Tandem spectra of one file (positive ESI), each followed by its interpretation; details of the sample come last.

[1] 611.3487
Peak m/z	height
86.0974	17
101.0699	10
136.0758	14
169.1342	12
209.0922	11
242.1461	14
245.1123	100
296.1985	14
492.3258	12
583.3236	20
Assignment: Small ions: 169.1342 C9H17N2O+, 136.0758 C8H10NO+. Observed at 3.2 min.

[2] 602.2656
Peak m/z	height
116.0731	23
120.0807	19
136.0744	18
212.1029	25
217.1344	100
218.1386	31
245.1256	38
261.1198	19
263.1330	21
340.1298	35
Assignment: Likely formula C29H39N5O7S ([M+H]+, ion C29H40N5O7S+). This scan alone may not settle the call. (p = 0.88). Observed at 3.2 min.
Structure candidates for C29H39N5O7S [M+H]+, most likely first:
CSCCC(NC(=O)C1CCC(=O)N1)C(=O)N1CCCC1C(=O)NC(Cc1ccccc1)C(=O)N1CCCC1C(=O)O (in silico) (18%)
other (82%)
Annotated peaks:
120.0807 C8H10N+
136.0744 C6H8N4+•
212.1029 C9H14N3O3+
217.1344 C13H17N2O+
261.1198 C9H17N4O5+
263.1330 C13H19N4S+

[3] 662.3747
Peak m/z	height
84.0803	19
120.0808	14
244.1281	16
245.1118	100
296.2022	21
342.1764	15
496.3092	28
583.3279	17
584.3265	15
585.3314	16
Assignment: Losses from the precursor: C6H6 to 584.3265. Small ions: 120.0808 C8H10N+, 84.0803 C5H10N+. Often a marker: 84.0803 (lysine or pipecolate immonium); isomers are possible. Observed at 3.2 min.

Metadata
Mass spectrometer: maXis
Strain: Propionibacterium acnes HL078PA1
Extract: methanol
Medium: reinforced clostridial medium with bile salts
Time: 72 h anaerobic incubation
Method: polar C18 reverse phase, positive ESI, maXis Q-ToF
Run type: medium control
Project: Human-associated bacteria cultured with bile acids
